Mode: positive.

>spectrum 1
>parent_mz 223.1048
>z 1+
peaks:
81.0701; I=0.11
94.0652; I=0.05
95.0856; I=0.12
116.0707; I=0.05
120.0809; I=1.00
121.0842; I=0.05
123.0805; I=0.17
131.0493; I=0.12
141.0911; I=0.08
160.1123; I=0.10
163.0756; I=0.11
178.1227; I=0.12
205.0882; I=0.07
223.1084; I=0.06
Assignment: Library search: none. Formula: undetermined. Low-mass fragments fit 123.0805 C8H11O+, 95.0856 C7H11+, 81.0701 C6H9+. tR 0.9 min.

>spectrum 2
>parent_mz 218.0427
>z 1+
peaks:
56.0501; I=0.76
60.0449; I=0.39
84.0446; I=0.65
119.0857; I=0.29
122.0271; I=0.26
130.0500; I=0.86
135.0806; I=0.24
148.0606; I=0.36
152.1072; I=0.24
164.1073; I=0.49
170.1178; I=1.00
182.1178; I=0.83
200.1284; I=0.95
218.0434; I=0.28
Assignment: Ion formula probably C9H9NNaO4+. This ion alone may not settle the call. Some main peaks are unassigned, so the spectrum may be mixed. tR 0.8 min.

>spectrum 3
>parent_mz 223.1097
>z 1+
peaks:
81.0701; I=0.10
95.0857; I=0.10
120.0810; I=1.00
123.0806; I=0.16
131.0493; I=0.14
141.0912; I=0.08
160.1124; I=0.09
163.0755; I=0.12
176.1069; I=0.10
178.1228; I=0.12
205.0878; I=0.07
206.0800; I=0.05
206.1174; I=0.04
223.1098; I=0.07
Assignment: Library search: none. Formula: undetermined. Low-mass fragments fit 160.1124 C11H14N+, 141.0912 C8H13O2+, 123.0806 C8H11O+, 120.0810 C8H10N+, 95.0857 C7H11+, 81.0701 C6H9+. Often a marker: 120.0810 (phenylalanine immonium); isomers are possible. tR 0.8 min.

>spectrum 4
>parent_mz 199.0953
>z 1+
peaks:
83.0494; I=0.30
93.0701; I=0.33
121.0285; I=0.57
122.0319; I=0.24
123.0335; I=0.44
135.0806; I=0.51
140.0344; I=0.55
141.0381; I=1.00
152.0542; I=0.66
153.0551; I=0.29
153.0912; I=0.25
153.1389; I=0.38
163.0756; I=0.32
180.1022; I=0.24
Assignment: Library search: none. Formula: undetermined. Low-mass fragments fit 140.0344 C6H6NO3+, 135.0806 C9H11O+, 93.0701 C7H9+, 83.0494 C5H7O+. tR 1.0 min.

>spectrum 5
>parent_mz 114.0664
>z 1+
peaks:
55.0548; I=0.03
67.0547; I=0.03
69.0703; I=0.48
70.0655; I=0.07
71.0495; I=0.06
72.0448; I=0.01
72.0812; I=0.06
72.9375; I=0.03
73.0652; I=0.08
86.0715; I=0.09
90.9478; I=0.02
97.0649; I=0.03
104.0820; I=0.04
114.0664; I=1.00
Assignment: Ion formula probably C4H8N3O+. The call may need more than this one scan. tR 0.9 min.

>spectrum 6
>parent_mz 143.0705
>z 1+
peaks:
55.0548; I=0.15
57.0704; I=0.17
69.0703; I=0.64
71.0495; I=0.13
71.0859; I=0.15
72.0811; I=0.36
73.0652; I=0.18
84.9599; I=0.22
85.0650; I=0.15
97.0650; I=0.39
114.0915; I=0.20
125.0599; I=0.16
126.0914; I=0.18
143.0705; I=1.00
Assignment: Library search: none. Formula: undetermined. Mass differences fit H2O to 125.0599, CH2O2 to 97.0650, C2H2O3 to 69.0703, C3H2O3 to 57.0704. Low-mass fragments fit 125.0599 C7H9O2+, 97.0650 C6H9O+, 85.0650 C5H9O+, 73.0652 C4H9O+, 71.0859 C5H11+, 71.0495 C4H7O+, 69.0703 C5H9+, 57.0704 C4H9+, 55.0548 C4H7+. tR 1.0 min.

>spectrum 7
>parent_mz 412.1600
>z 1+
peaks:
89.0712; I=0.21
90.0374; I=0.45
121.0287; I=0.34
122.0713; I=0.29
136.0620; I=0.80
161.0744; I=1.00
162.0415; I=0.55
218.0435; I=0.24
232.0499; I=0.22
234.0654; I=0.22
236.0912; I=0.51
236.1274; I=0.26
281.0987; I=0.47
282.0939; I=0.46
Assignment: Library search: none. Formula: undetermined. Mass differences fit C6H8O6 to 236.1274. Low-mass fragments fit 136.0620 C5H6N5+, 122.0713 C6H8N3+, 89.0712 C3H9N2O+. Often a marker: 136.0620 (protonated adenine); isomers are possible. tR 0.8 min.

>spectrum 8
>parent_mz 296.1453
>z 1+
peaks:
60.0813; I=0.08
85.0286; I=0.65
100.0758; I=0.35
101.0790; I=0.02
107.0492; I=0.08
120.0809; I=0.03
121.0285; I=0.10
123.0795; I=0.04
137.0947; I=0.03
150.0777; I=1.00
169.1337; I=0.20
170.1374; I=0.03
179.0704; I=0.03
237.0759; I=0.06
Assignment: Ion formula probably C13H23NNaO5+. This ion alone may not settle the call. tR 0.9 min.

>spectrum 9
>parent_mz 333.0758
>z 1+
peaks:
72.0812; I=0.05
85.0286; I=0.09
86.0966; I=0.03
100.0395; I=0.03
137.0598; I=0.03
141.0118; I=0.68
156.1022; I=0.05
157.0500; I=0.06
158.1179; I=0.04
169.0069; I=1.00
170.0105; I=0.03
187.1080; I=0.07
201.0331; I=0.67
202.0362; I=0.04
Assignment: Likely COC(=O)Cc1cn(C2OC(CO)C(O)C2O)c(=S)[nH]c1=O (C12H16N2O7S, [M+H]+). Likely class: Pyrimidine nucleosides. (p = 0.74). tR 0.9 min.
Possible structures (probability): COC(=O)Cc1cn(C2OC(CO)C(O)C2O)c(=S)[nH]c1=O as [M+H]+ (74%); COC(=O)CSc1[nH]c(=O)cc[n+]1C1OC(CO)C(O)C1O as [M+H]+ (4%); other (22%)
Peak formulas, by exact mass: 201.0331 = C7H9N2O3S+ from *n1cc(CC(=O)OC)c(=O)[nH]c1=S; 187.1080 = C8H15N2O3+; 169.0069 = C6H5N2O2S+; 157.0500 = C7H9O4+; 156.1022 = C8H14NO2+; 141.0118 = C5H5N2OS+; 85.0286 = C4H5O2+; 72.0812 = C4H10N+

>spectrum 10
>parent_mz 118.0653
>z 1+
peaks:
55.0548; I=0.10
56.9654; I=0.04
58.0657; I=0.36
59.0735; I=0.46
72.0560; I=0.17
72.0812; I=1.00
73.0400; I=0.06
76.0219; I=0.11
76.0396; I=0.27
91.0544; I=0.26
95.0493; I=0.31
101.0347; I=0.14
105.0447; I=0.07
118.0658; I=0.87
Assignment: Ion formula probably C8H8N+. tR 0.9 min.

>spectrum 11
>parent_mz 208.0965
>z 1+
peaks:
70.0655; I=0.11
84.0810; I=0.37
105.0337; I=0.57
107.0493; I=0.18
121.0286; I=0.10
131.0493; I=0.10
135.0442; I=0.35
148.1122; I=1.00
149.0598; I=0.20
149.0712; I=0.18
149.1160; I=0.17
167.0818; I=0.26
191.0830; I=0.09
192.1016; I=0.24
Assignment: Ion C11H14NO3+, likely [M+H]+ of C11H13NO3; structure open. (p = 0.75). tR 1.0 min.
Peak formulas, by exact mass: 149.0598 = C9H9O2+; 135.0442 = C8H7O2+; 131.0493 = C9H7O+; 121.0286 = C7H5O2+; 107.0493 = C7H7O+; 105.0337 = C7H5O+; 84.0810 = C5H10N+; 70.0655 = C4H8N+

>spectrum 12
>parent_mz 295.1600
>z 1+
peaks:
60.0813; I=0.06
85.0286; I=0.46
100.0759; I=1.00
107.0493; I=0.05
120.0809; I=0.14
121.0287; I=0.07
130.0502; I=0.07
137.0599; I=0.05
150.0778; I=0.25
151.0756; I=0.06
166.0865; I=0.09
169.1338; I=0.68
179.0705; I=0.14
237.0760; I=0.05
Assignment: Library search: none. Formula: undetermined. Low-mass fragments fit 169.1338 C9H17N2O+, 130.0502 C5H8NO3+, 120.0809 C8H10N+, 100.0759 C5H10NO+, 85.0286 C4H5O2+, 60.0813 C3H10N+. Often a marker: 85.0286 (the acylcarnitine marker); isomers are possible. tR 0.9 min.

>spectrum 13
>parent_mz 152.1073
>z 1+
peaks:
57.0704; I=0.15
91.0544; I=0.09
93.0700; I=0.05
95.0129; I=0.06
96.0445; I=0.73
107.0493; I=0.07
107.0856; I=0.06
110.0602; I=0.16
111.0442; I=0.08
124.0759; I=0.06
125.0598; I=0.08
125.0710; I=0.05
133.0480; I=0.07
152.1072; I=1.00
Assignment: Ion C9H14NO+, likely [M+H]+ of C9H13NO; structure open. (p = 0.81). tR 0.9 min.
Peak formulas, by exact mass: 152.1072 = precursor; 124.0759 = C7H10NO+; 110.0602 = C6H8NO+; 107.0856 = C8H11+; 107.0493 = C7H7O+; 96.0445 = C5H6NO+; 93.0700 = C7H9+; 91.0544 = C7H7+; 57.0704 = C4H9+

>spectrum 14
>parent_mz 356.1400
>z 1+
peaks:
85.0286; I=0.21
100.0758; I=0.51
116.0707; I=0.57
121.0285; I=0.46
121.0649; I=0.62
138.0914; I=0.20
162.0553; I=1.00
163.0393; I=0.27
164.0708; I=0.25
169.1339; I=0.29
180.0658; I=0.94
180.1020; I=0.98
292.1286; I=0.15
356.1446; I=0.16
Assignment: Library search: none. Formula: undetermined. Low-mass fragments fit 169.1339 C9H17N2O+, 138.0914 C8H12NO+, 121.0649 C8H9O+, 116.0707 C5H10NO2+, 100.0758 C5H10NO+, 85.0286 C4H5O2+. tR 0.8 min.

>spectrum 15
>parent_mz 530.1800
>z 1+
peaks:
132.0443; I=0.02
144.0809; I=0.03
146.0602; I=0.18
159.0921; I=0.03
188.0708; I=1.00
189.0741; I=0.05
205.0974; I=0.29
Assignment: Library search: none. Candidate ion formulas, none certain: C22H32N3O10S+ (100% of fragment height). tR 1.0 min.

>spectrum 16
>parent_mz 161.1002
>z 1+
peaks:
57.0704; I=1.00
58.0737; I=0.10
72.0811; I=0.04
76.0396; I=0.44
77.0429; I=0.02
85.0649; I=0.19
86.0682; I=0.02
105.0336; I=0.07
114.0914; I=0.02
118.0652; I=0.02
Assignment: Ion C7H14NO3+, likely [M+H]+ of C7H13NO3; structure open. Likely class: Carboxylic acids and derivatives. What was isolated is the M+1 isotope of that ion. (p = 0.92). tR 1.0 min.

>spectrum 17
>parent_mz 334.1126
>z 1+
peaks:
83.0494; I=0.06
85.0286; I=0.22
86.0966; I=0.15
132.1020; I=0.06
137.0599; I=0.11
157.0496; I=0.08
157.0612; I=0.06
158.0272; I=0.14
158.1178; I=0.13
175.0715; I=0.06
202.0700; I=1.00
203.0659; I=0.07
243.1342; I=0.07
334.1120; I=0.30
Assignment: Ion C12H17N5NaO5+, likely [M+Na]+ of C12H17N5O5; structure open. (p = 0.81). tR 0.8 min.
Possible structures for C12H17N5O5 [M+Na]+ (probability): N2,N2-Dimethylguanosine, CN(C)c1nc2c(ncn2C2OC(CO)C(O)C2O)c(=O)[nH]1 (9%); CCNc1nc2c(ncn2C2OC(CO)C(O)C2O)c(=O)[nH]1 (4%); other (87%)
Peak formulas, by exact mass: 334.1120 = precursor; 203.0659 = C7H11N2O5+; 202.0700 = C7H9N5NaO+; 175.0715 = C6H11N2O4+; 158.1178 = C8H16NO2+; 157.0612 = C6H9N2O3+; 137.0599 = C8H9O2+; 132.1020 = C6H14NO2+; 86.0966 = C5H12N+; 85.0286 = C4H5O2+; 83.0494 = C5H7O+

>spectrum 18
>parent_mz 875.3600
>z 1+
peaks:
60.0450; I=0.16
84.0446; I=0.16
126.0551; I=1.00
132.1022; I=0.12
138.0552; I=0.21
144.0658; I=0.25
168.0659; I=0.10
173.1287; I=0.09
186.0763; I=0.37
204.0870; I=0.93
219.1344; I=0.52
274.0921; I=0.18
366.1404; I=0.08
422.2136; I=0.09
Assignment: Ion formula probably C34H59N4O22+. (p = 0.68). tR 0.9 min.
Peak formulas, by exact mass: 366.1404 = C14H24NO10+; 274.0921 = C11H16NO7+; 219.1344 = C9H19N2O4+; 204.0870 = C8H14NO5+; 186.0763 = C8H12NO4+; 173.1287 = C8H17N2O2+; 168.0659 = C8H10NO3+; 144.0658 = C6H10NO3+; 138.0552 = C7H8NO2+; 132.1022 = C6H14NO2+; 126.0551 = C6H8NO2+; 84.0446 = C4H6NO+; 60.0450 = C2H6NO+

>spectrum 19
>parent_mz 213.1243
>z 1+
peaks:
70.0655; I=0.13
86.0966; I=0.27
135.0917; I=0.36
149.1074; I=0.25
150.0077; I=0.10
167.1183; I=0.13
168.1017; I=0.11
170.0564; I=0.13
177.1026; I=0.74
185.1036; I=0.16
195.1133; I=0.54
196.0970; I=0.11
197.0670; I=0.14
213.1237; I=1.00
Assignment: Ion C10H17N2O3+, likely [M+H]+ of C10H16N2O3; structure open. (p = 0.81). tR 0.9 min.
Peak formulas, by exact mass: 213.1237 = precursor; 196.0970 = C10H14NO3+; 195.1133 = C10H15N2O2+; 177.1026 = C10H13N2O+; 168.1017 = C9H14NO2+; 167.1183 = C9H15N2O+; 149.1074 = C9H13N2+; 135.0917 = C8H11N2+; 86.0966 = C5H12N+; 70.0655 = C4H8N+

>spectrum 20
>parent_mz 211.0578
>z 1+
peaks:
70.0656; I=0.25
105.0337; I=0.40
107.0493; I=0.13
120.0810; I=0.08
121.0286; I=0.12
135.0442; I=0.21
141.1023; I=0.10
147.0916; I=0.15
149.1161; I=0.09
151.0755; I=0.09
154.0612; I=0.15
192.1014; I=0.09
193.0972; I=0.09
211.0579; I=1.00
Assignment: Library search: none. Formula: undetermined. Low-mass fragments fit 154.0612 C6H8N3O2+. tR 1.0 min.

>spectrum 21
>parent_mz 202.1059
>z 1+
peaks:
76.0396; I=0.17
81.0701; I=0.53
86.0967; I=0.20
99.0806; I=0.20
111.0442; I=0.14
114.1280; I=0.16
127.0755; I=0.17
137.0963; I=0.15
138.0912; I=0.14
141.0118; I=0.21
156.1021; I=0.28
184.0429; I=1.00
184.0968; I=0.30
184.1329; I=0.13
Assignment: Ion C9H16NO4+, likely [M+H]+ of C9H15NO4; structure open. (p = 0.80). tR 0.9 min.
Peak formulas, by exact mass: 184.0968 = C9H14NO3+; 156.1021 = C8H14NO2+; 138.0912 = C8H12NO+; 127.0755 = C7H11O2+; 114.1280 = C7H16N+; 111.0442 = C6H7O2+; 99.0806 = C6H11O+; 86.0967 = C5H12N+; 81.0701 = C6H9+; 76.0396 = C2H6NO2+

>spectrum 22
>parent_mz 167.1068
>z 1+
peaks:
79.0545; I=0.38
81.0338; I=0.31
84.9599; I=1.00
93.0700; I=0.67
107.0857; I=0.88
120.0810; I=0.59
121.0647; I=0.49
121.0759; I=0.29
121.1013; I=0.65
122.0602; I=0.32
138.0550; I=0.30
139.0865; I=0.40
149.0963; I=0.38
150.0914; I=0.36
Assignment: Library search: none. Formula: undetermined. Mass differences fit H2O to 149.0963, CH2O2 to 121.1013, C2H6O to 121.0647, C2H4O2 to 107.0857. Low-mass fragments fit 149.0963 C10H13O+, 122.0602 C7H8NO+, 121.1013 C9H13+, 121.0759 C7H9N2+, 120.0810 C8H10N+, 107.0857 C8H11+, 93.0700 C7H9+, 81.0338 C5H5O+, 79.0545 C6H7+. Often a marker: 120.0810 (phenylalanine immonium); isomers are possible. tR 1.0 min.

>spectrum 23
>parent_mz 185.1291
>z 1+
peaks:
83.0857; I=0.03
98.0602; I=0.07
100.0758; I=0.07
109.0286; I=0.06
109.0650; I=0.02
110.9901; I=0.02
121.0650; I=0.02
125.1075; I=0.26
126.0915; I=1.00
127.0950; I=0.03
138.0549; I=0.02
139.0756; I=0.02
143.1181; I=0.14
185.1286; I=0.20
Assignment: [M+H]+ of C9H16N2O2; best candidate, uncertain: N-[3-(2-oxopyrrolidin-1-yl)propyl]acetamide, CC(=O)NCCCN1CCCC1=O. (p = 0.52). tR 0.9 min.
Possible structures for C9H16N2O2 [M+H]+ (probability): N-[3-(2-oxopyrrolidin-1-yl)propyl]acetamide, CC(=O)NCCCN1CCCC1=O (52%); other (48%)
Peak formulas, by exact mass: 185.1286 = precursor; 143.1181 = C7H15N2O+; 126.0915 = C7H12NO+; 125.1075 = C7H13N2+; 100.0758 = C5H10NO+; 98.0602 = C5H8NO+

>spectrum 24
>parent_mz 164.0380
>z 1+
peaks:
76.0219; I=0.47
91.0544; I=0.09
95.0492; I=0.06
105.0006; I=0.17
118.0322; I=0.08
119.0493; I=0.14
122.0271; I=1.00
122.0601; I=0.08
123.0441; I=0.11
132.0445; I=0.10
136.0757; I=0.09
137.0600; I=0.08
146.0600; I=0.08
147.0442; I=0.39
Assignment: Tentatively N-acetyl-l-cysteine, CC(=O)NC(CS)C(=O)O or a related isomer (C5H9NO3S, [M+H]+). Likely class: Carboxylic acids and derivatives. (p = 0.69). tR 1.0 min.
Possible structures for C5H9NO3S [M+H]+ (probability): N-acetyl-l-cysteine, CC(=O)NC(CS)C(=O)O (41%); other (59%)
Peak formulas, by exact mass: 122.0271 = C3H8NO2S+; 118.0322 = C4H8NOS+; 105.0006 = C3H5O2S+; 76.0219 = C2H6NS+

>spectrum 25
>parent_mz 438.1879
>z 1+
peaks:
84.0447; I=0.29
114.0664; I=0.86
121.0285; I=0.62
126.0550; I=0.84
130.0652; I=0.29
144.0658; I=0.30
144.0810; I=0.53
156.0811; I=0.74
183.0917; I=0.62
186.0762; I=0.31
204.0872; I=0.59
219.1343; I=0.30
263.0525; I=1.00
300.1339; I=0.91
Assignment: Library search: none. Candidate ion formulas, none certain: C20H28N3O8+ (92% of fragment height). Low-mass fragments fit 156.0811 C11H10N+, 144.0810 C10H10N+, 144.0658 C6H10NO3+, 130.0652 C9H8N+, 114.0664 C4H8N3O+, 84.0447 C4H6NO+. Often a marker: 130.0652 (indole methylene), 84.0447 (glutamate or glutamine fragment); isomers are possible. tR 0.9 min.

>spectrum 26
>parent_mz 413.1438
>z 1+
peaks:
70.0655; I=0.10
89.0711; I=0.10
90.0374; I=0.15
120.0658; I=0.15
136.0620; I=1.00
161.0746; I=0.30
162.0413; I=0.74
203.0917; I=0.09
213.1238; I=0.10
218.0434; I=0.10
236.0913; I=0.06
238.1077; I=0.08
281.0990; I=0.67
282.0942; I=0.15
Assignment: Likely N6-Threonylcarbamoyladenosine, CC(O)C(NC(=O)Nc1ncnc2c1ncn2C1OC(CO)C(O)C1O)C(=O)O (C15H20N6O8, [M+H]+). Likely class: Purine nucleosides. (p = 0.70). tR 1.0 min.
Possible structures for C15H20N6O8 [M+H]+ (probability): N6-Threonylcarbamoyladenosine, CC(O)C(NC(=O)Nc1ncnc2c1ncn2C1OC(CO)C(O)C1O)C(=O)O (70%); other (30%)
Peak formulas, by exact mass: 282.0942 = C8H16N3O8+; 238.1077 = C12H16NO4+; 236.0913 = C12H14NO4+; 213.1238 = C10H17N2O3+; 203.0917 = C9H15O5+; 162.0413 = C6H4N5O+; 136.0620 = C5H6N5+ protonated adenine; 120.0658 = C4H10NO3+ from *NC(C(=O)O)C(C)O; 89.0711 = C3H9N2O+; 70.0655 = C4H8N+

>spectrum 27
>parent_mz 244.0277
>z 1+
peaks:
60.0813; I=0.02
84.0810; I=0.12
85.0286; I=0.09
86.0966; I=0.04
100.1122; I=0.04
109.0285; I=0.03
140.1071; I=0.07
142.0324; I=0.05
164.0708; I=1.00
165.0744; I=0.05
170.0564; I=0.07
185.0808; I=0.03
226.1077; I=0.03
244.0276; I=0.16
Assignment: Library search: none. Candidate ion formulas, none certain: C9H10NO5S+ (62% of fragment height). The first would be C9H9NO5S as [M+H]+. Assuming C9H10NO5S+: peaks explained: 164.0708 C9H10NO2+, 142.0324 C6H8NOS+, 85.0286 C4H5O2+. Mass differences fit SO3 to 164.0708. tR 0.8 min.

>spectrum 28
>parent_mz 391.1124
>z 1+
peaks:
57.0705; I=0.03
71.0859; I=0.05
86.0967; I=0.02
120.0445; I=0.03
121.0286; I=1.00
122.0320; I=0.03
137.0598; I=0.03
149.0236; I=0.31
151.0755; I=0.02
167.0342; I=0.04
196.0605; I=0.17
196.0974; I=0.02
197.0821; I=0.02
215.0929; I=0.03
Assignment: Ion formula probably C18H19N2O8+. A better scan would help confirm this. (p = 0.88). tR 0.8 min.
Possible structures for C9H9NO4 [2M+H]+ (probability): m-Hydroxyhippuric acid, O=C(O)CNC(=O)c1cccc(O)c1 (30%); Salicyluric acid, O=C(O)CNC(=O)c1ccccc1O (14%); 4-Hydroxyhippuric acid, O=C(O)CNC(=O)c1ccc(O)cc1 (14%); other (42%)
Peak formulas, by exact mass: 196.0605 = C9H10NO4+; 149.0236 = C8H5O3+; 121.0286 = C7H5O2+; 71.0859 = C5H11+

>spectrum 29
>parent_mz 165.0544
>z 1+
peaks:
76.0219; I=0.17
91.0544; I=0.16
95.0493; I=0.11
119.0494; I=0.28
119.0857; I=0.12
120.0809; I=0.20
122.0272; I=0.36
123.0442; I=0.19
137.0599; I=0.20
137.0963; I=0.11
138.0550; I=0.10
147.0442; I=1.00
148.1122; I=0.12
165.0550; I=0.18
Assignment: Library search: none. Formula: undetermined. Mass differences fit H2O to 147.0442, CO to 137.0599, C2H2O to 123.0442, CH2O2 to 119.0494. Low-mass fragments fit 123.0442 C7H7O2+, 95.0493 C6H7O+, 91.0544 C7H7+. Often a marker: 91.0544 (benzyl or tropylium); isomers are possible. tR 0.9 min.

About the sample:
Source: Homo sapiens
MS platform: Q Exactive
Method: C18 positive ESI, Q Exactive
Clinical group: healthy
Material: urine
Extract: methanol
Project: Amerindians UrbanizationGradient
Repository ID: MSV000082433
